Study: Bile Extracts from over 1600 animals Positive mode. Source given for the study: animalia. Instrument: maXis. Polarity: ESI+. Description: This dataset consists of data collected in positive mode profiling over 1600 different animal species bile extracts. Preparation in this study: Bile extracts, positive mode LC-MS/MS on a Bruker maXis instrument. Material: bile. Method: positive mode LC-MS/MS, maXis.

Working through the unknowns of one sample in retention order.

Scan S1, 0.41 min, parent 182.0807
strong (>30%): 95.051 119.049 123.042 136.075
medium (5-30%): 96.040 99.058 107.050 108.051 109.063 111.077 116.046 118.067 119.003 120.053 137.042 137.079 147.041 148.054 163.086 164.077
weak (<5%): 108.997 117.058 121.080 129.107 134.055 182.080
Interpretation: Ion formula C9H12NO3+; adduct and structure open. A better scan would help confirm this.

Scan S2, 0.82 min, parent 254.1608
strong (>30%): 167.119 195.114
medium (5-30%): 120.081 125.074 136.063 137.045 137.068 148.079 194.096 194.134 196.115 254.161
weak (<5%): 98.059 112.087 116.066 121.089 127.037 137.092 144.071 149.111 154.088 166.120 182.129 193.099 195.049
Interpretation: Best ion formula, uncertain: C11H20N5O2+. A better scan would help confirm this.

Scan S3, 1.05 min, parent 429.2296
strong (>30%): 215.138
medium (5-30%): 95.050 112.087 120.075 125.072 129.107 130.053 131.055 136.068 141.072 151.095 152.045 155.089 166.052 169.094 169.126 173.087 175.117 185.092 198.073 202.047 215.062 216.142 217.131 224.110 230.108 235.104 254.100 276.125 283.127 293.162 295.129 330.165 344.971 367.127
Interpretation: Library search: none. Formula: undetermined. Fragments with one fitting formula: 125.072 C6H9N2O+, 95.050 C6H7O+.

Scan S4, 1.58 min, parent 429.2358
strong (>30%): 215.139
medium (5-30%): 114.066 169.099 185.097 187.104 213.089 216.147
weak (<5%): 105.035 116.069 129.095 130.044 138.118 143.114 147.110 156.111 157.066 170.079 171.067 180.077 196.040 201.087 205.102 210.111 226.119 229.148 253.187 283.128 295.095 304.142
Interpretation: C19H33N4O7+; most likely C19H32N4O7 as [M+H]+. No structure assigned. A better scan would help confirm this.
Structure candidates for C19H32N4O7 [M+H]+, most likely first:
  CC(C)C(N)C(=O)NC(CC(=O)O)C(=O)N1CCCC1C(=O)NC(C(=O)O)C(C)C (in silico) (0.10)
  something else (0.90)
Assigned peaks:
  114.066: C4H8N3O+
  185.097: C13H13O+
  201.087: C8H13N2O4+
  205.102: C16H13+
  215.139: C10H19N2O3+
  226.119: C10H16N3O3+
  283.128: C13H19N2O5+

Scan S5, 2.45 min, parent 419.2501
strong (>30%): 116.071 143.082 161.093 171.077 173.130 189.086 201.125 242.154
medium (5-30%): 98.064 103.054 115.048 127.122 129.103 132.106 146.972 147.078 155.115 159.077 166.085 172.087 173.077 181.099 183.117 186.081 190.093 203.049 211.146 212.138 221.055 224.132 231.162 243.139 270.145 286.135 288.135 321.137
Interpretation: Tentatively CC(C)CC(NC(=O)C(NC(=O)C(NC(=O)C(N)CO)C(C)O)C(C)C)C(=O)O or a related isomer (C18H34N4O7, [M+H]+). A better scan would help confirm this.
Structure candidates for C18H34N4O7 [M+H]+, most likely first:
  CC(C)CC(NC(=O)C(NC(=O)C(NC(=O)C(N)CO)C(C)O)C(C)C)C(=O)O (0.18)
  CCC(C)C(NC(=O)C(NC(=O)C(NC(=O)C(N)CO)C(C)O)C(C)C)C(=O)O (in silico) (0.03)
  something else (0.79)
Assigned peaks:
  103.054: C8H7+
  116.071: C5H10NO2+
  127.122: C7H15N2+
  129.103: C6H13N2O+
  143.082: C6H11N2O2+
  159.077: C6H11N2O3+
  171.077: C7H11N2O3+
  172.087: C10H10N3+
  183.117: C14H15+
  189.086: C7H13N2O4+
  211.146: C11H19N2O2+
  212.138: C10H18N3O2+
  221.055: C10H9N2O4+
  242.154: C16H20NO+
  243.139: C16H19O2+
  270.145: C12H20N3O4+
  288.135: C15H18N3O3+

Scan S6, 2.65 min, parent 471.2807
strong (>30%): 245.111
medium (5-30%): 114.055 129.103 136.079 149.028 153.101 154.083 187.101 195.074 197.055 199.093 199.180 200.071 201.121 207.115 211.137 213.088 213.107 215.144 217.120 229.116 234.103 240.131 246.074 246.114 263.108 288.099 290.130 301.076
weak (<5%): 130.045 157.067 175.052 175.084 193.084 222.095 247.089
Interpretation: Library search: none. Formula: undetermined. Fragments with one fitting formula: 129.103 C6H13N2O+, 114.055 C5H8NO2+.

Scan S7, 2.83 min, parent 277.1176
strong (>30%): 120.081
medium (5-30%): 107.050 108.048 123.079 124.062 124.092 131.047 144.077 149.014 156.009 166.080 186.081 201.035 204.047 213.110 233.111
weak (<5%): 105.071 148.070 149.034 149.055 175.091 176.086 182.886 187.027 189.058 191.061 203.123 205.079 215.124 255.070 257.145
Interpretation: C14H17N2O4+; most likely C14H16N2O4 as [M+H]+. No structure assigned. Class: Carboxylic acids and derivatives.
Assigned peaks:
  107.050: C7H7O+
  120.081: C8H10N+
  191.061: C13H7N2+ (CH10O4 lost)

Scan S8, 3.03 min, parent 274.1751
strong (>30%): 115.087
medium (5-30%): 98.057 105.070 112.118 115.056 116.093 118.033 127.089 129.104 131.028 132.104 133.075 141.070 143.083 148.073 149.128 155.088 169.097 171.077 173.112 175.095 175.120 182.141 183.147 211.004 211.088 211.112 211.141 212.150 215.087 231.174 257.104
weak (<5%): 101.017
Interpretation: Best ion formula, uncertain: C12H24N3O4+. Class: Carboxylic acids and derivatives.
Structure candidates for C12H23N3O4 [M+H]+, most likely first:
  Ala-Ala-Leu, CC(C)CC(NC(=O)C(C)NC(=O)C(C)N)C(=O)O (0.15)
  Ala-Ala-Ile, CCC(C)C(NC(=O)C(C)NC(=O)C(C)N)C(=O)O (0.04)
  something else (0.81)
Assigned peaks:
  105.070: C8H9+
  115.087: C5H11N2O+
  133.075: C8H9N2+
  141.070: C11H9+
  149.128: C6H17N2O2+
  169.097: C8H13N2O2+
  171.077: C7H11N2O3+

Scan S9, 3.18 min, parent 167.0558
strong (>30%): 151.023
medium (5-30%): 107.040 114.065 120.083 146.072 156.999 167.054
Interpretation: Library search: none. Formula candidates: C6H15OS2+, score 0.13.

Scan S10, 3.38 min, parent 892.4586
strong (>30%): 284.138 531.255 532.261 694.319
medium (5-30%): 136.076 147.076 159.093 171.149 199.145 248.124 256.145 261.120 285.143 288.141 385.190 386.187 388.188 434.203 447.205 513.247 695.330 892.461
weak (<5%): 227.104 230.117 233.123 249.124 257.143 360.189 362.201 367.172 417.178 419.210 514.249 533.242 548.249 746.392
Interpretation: [M+H]+ of C44H61N9O11; probably CC(C)C(N)C(=O)NC(C(=O)NC(Cc1ccc(O)cc1)C(=O)N1CCCC1C(=O)NC(Cc1c[nH]c2ccccc12)C(=O)NC(C(=O)NC(CCC(N)=O)C(=O)O)C(C)O)C(C)C or a near isomer. Class: Polypeptides.
Structure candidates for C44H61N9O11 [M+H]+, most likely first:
  CC(C)C(N)C(=O)NC(C(=O)NC(Cc1ccc(O)cc1)C(=O)N1CCCC1C(=O)NC(Cc1c[nH]c2ccccc12)C(=O)NC(C(=O)NC(CCC(N)=O)C(=O)O)C(C)O)C(C)C (0.76)
  something else (0.24)
Assigned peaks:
  136.076: C8H10NO+
  147.076: C5H11N2O3+
  159.093: C10H11N2+
  171.149: C9H19N2O+
  199.145: C10H19N2O2+
  230.117: C14H16NO2+
  233.123: C8H17N4O4+
  256.145: C15H18N3O+
  892.461: precursor

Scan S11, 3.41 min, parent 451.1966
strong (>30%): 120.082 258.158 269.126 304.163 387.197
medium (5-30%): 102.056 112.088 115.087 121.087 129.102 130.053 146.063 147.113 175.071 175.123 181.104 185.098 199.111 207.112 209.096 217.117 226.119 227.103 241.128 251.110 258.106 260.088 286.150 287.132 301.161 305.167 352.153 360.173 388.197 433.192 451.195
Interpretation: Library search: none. Formula: undetermined. Fragments with one fitting formula: 120.082 C8H10N+, 115.087 C5H11N2O+. Possible markers: 120.082 (phenylalanine immonium).

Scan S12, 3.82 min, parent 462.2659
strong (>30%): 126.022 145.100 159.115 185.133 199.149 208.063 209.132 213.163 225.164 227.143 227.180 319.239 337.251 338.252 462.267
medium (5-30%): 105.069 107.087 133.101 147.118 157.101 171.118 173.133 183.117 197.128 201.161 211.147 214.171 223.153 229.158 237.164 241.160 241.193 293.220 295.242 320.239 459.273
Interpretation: Best ion formula, uncertain: C26H40NO4S+.
Assigned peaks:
  105.069: C8H9+
  126.022: C2H8NO3S+
  133.101: C10H13+
  145.100: C11H13+
  157.101: C12H13+
  159.115: C12H15+
  173.133: C13H17+
  183.117: C14H15+
  185.133: C14H17+
  199.149: C15H19+
  208.063: C7H14NO4S+
  209.132: C16H17+
  211.147: C16H19+
  213.163: C16H21+
  225.164: C17H21+
  227.143: C16H19O+
  227.180: C17H23+
  229.158: C16H21O+
  237.164: C18H21+
  241.193: C18H25+
  295.242: C22H31+
  337.251: C24H33O+
  462.267: precursor

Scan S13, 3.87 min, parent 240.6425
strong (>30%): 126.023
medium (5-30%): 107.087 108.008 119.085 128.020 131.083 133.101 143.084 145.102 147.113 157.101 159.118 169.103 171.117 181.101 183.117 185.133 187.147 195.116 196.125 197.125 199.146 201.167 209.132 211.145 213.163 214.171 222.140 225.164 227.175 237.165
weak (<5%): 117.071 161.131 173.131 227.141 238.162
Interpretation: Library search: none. Formula: undetermined.

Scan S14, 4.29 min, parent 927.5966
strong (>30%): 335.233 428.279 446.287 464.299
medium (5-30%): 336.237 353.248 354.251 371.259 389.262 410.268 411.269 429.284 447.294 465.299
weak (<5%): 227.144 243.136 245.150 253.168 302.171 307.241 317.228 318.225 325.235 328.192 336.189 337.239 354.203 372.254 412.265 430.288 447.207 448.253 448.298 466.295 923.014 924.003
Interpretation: Best ion formula, uncertain: C52H83N2O12+. Class: Steroids and steroid derivatives.
Assigned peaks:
  307.241: C23H31+
  335.233: C19H31N2O3+
  353.248: C24H33O2+
  371.259: C24H35O3+
  389.262: C19H37N2O6+
  410.268: C26H36NO3+
  428.279: C26H38NO4+
  447.294: C23H43O8+
  464.299: C26H42NO6+
  466.295: C29H40NO4+

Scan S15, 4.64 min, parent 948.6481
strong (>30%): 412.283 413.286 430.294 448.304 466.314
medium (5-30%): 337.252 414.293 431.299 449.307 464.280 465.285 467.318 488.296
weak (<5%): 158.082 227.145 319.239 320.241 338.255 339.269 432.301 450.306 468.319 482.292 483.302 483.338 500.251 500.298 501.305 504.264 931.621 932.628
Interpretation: Best ion formula, uncertain: C52H90N3O12+. This ion alone may not settle the call.
Assigned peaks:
  337.252: C24H33O+
  464.280: C29H38NO4+
